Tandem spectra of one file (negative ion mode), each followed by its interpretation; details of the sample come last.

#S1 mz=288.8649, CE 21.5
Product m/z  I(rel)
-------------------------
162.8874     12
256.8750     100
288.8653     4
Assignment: Reads as inorganic or metal-containing ion. A better scan would help confirm this. Retention time: 28.6 min.

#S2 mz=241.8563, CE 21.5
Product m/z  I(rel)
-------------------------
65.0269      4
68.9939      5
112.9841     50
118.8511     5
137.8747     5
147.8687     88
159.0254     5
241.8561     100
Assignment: Reads as inorganic or metal-containing ion. A better scan would help confirm this. Retention time: 28.6 min.

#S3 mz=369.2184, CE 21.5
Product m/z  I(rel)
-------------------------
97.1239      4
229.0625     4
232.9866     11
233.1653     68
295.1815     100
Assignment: Ranked ion formulas (unconfirmed): C22H29N2O3- (score 0.89, explains 79%). Top candidate: [M-H]- of C22H30N2O3. If C22H29N2O3-: main product ions: 295.1815 C19H23N2O-, 233.1653 C14H21N2O-, 229.0625 C12H9N2O3-. Retention time: 28.6 min.

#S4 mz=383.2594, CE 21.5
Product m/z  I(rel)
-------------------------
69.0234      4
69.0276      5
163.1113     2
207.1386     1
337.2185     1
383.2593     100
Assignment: Best ion formula, uncertain: C25H35O3-. A better scan would help confirm this. Retention time: 28.7 min.

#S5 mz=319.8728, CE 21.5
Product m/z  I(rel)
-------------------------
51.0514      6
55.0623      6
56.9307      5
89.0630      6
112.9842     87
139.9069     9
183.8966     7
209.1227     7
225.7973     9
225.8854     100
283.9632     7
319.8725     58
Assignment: Reads as inorganic or metal-containing ion. Retention time: 28.7 min.

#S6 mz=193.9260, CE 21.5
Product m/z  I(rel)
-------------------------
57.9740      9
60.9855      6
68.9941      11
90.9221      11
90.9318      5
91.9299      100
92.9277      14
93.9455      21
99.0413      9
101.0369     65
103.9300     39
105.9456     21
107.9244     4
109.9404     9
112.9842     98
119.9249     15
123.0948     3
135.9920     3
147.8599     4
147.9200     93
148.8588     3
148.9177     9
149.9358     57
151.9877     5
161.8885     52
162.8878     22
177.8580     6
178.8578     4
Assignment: Reads as inorganic or metal-containing ion. Retention time: 28.6 min.

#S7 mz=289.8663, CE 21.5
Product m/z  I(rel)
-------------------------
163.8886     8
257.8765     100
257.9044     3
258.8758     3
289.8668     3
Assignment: Reads as inorganic or metal-containing ion. A better scan would help confirm this. Retention time: 28.7 min.

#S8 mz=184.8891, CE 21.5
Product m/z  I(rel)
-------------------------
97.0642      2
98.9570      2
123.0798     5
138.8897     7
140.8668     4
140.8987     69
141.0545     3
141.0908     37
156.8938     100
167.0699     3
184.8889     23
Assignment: Mass differences fit CO to 156.8938, CO2 to 140.8987. The spectrum may be mixed. Retention time: 28.6 min.

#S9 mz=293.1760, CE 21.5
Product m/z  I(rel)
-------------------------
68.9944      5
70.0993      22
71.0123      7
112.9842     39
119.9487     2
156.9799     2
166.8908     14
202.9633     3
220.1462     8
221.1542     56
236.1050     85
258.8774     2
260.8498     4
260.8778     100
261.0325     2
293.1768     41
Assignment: Likely formula C17H26O4 ([M-H]-, ion C17H25O4-). The spectrum may be mixed. Retention time: 28.6 min.

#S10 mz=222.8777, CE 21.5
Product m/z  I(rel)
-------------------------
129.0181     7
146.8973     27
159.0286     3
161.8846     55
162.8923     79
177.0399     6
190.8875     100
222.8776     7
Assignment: Reads as inorganic or metal-containing ion. Retention time: 28.6 min.

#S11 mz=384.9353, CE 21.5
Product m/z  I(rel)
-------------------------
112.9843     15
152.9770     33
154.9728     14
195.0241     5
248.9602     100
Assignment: Reads as inorganic or metal-containing ion. Retention time: 28.7 min.

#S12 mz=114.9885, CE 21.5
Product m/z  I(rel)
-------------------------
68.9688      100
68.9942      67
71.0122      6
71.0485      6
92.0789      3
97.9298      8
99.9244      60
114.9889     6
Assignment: Reads as inorganic or metal-containing ion. A better scan would help confirm this. The spectrum may be mixed. Retention time: 28.8 min.

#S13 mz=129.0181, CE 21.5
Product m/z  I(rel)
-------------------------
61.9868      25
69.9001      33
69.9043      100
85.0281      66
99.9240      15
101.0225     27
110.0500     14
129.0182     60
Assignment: Mass differences fit CO2 to 85.0281. The spectrum may be mixed. Retention time: 28.7 min.

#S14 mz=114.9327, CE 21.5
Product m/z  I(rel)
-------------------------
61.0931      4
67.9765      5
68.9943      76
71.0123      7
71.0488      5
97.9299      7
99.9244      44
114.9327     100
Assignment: Reads as inorganic or metal-containing ion. A better scan would help confirm this. The spectrum may be mixed. Retention time: 28.7 min.

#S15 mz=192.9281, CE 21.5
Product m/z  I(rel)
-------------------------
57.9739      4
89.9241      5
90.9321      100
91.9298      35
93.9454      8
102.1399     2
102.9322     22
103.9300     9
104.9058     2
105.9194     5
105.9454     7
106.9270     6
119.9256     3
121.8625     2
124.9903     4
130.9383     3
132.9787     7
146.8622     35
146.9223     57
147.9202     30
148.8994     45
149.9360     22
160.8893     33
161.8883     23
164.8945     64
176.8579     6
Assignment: Reads as inorganic or metal-containing ion. Retention time: 28.6 min.

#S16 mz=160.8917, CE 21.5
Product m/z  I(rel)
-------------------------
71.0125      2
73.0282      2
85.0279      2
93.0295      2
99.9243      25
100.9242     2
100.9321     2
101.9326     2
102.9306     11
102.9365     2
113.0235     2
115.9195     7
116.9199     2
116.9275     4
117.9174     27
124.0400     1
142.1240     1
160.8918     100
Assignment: Reads as inorganic or metal-containing ion. The spectrum may be mixed. Retention time: 28.6 min.

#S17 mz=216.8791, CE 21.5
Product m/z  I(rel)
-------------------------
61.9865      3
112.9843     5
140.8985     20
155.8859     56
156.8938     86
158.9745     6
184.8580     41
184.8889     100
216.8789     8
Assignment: Reads as inorganic or metal-containing ion. Retention time: 28.6 min.

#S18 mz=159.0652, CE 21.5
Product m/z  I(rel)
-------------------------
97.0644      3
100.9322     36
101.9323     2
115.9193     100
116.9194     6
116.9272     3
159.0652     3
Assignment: Reads as inorganic or metal-containing ion. The spectrum may be mixed. Retention time: 28.8 min.

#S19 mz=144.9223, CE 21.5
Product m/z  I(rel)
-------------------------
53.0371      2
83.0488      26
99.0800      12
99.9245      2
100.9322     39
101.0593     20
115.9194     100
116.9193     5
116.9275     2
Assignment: Reads as inorganic or metal-containing ion. Retention time: 28.6 min.

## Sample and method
Organism or sample type: Solanum lycopersicum
Acquired on: Thermo Q Exactive Plus Orbitrap
Study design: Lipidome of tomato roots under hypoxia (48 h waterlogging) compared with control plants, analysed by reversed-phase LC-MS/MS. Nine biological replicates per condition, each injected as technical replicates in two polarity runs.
Method: C30 reversed phase, negative mode
Treatment: control (no waterlogging)
Extract: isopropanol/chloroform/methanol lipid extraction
Material: roots
Strain: Moneymaker
Dataset: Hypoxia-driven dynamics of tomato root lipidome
